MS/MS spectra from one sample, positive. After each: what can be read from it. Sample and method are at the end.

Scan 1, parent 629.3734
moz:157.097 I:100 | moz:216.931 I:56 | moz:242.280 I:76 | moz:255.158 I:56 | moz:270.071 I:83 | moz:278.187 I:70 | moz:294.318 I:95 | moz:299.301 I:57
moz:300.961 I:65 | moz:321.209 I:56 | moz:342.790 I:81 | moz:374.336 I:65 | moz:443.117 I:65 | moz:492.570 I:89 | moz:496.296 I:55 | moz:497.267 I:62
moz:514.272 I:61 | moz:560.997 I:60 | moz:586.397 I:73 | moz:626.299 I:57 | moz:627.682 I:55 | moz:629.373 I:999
Best ion formula, uncertain: C38H55NaO4P+. Another ion of the same compound would help confirm this. Eluted at 688 s.

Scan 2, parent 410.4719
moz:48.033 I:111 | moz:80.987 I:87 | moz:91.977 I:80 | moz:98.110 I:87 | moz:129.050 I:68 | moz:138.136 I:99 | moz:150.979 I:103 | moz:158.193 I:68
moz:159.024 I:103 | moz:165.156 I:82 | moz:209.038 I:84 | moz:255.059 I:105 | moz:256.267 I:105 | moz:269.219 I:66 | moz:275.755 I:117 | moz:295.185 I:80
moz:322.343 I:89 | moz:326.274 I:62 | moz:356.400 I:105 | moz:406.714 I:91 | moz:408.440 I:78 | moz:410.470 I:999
Best ion formula, uncertain: C28H60N+. This scan alone may not settle the call. Eluted at 692 s.

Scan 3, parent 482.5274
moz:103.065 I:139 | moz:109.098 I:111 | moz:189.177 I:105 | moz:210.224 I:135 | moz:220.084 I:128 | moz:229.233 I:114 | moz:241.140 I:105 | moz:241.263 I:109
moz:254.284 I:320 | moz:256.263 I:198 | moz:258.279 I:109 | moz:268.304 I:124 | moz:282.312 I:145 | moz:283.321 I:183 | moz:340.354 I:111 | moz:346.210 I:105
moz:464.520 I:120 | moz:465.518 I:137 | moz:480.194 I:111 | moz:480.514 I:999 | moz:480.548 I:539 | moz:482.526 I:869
Best ion formula, uncertain: C32H68NO+. This spectrum alone may not be enough to confirm it. Eluted at 699 s.

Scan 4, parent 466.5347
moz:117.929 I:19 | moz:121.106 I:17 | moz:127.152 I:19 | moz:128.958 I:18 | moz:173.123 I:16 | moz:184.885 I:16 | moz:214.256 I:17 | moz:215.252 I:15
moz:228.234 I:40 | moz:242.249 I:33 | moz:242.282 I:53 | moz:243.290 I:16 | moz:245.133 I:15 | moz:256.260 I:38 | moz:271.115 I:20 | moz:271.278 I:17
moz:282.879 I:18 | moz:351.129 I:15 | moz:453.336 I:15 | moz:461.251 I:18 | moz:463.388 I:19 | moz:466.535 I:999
Best ion formula, uncertain: C32H68N+. Eluted at 746 s.

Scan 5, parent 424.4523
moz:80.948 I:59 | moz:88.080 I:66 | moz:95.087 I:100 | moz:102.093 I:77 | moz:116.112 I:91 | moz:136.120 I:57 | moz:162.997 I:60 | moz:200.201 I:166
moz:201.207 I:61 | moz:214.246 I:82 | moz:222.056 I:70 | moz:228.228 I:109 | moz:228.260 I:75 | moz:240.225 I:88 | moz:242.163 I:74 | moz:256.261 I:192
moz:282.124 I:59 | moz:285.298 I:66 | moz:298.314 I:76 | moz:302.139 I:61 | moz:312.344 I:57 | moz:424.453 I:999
Best ion formula, uncertain: C28H58NO+. Eluted at 746 s.

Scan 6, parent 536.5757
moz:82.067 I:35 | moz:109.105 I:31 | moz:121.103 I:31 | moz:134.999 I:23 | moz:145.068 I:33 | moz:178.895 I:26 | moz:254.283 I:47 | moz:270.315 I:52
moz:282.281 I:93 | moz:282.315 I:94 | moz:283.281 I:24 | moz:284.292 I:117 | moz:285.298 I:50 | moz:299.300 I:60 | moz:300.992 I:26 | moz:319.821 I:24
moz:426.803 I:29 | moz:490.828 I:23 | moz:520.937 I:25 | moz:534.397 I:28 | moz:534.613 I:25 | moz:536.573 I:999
Best ion formula, uncertain: C36H74NO+. Eluted at 752 s.

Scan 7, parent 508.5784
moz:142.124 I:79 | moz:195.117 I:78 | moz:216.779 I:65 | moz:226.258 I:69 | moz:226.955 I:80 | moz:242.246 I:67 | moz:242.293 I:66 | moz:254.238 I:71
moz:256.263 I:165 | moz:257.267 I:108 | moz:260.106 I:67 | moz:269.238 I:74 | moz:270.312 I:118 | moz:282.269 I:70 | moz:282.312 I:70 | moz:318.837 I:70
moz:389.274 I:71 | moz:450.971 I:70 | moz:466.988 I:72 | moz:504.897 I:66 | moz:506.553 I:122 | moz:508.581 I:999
Best ion formula, uncertain: C35H74N+. This scan alone may not settle the call. Eluted at 753 s.

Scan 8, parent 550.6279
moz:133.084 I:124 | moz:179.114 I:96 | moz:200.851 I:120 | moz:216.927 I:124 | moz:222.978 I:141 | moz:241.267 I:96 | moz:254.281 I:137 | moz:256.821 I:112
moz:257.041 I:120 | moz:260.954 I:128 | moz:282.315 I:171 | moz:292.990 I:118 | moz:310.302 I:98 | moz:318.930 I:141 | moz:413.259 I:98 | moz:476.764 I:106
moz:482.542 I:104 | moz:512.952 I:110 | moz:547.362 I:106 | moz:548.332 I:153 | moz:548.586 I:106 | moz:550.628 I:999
Best ion formula, uncertain: C38H80N+. Some main peaks are unassigned, so the spectrum may be mixed. Eluted at 764 s.

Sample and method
Organism listed for the study: Homo sapiens
Instrument: maXis
Preparation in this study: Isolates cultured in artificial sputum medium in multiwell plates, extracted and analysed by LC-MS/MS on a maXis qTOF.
Material: culture
Medium: artificial sputum medium
Project: CF Strains ASM Media
